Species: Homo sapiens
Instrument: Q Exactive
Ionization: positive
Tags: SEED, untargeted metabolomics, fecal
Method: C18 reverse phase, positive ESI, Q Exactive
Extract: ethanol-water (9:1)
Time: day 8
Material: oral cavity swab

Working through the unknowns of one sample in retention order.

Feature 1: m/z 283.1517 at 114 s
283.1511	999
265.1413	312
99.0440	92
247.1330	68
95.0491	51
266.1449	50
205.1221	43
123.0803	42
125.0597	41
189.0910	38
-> Losses from the precursor: H2O to 265.1413.

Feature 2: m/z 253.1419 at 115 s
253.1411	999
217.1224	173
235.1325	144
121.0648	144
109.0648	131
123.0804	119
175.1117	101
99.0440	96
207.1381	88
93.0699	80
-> Losses from the precursor: H2O to 235.1325. Low-mass fragments fit 93.0699 C7H9+.

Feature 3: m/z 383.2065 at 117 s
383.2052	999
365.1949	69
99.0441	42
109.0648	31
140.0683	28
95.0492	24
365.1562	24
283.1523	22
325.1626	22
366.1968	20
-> Losses from the precursor: H2O to 365.1949.

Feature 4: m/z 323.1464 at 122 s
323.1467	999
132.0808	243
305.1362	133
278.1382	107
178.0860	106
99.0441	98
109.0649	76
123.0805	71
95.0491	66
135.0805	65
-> Best ion formula, uncertain: C15H24NaO6+.
Peak assignments: m/z 323.1467 C15H24NaO6+ (precursor); m/z 305.1362 C15H22NaO5+; m/z 109.0649 C7H9O+; m/z 99.0441 C5H7O2+; m/z 95.0491 C6H7O+

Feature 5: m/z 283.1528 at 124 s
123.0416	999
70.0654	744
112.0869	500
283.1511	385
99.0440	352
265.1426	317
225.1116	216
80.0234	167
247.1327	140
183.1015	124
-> Losses from the precursor: H2O to 265.1426, 2 H2O to 247.1327. Low-mass fragments fit 80.0234 C3H2N3+, 70.0654 C4H8N+.

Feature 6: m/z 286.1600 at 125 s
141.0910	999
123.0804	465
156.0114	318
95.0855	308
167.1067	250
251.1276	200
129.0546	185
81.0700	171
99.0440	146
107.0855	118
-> Low-mass fragments fit 107.0855 C8H11+, 95.0855 C7H11+, 81.0700 C6H9+.

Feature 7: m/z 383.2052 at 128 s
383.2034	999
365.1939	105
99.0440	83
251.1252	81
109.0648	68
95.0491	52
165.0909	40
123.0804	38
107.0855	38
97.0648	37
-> Best ion formula, uncertain: C18H32NaO7+.
Peak assignments: m/z 383.2034 C18H32NaO7+ (precursor); m/z 365.1939 C18H30NaO6+; m/z 251.1252 C12H20NaO4+; m/z 165.0909 C10H13O2+; m/z 109.0648 C7H9O+; m/z 107.0855 C8H11+; m/z 99.0440 C5H7O2+; m/z 97.0648 C6H9O+; m/z 95.0491 C6H7O+

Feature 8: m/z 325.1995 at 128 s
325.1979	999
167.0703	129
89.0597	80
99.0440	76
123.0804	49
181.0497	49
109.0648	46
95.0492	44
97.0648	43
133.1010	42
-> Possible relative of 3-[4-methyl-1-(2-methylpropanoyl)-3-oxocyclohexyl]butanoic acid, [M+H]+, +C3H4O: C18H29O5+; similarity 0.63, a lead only. Tentative formulas, best first: C18H29O5+ (score 0.86, explains 100%). If C18H29O5+: main product ions: 181.0497 C9H9O4+, 167.0703 C9H11O3+, 109.0648 C7H9O+, 99.0440 C5H7O2+, 97.0648 C6H9O+, 95.0492 C6H7O+.
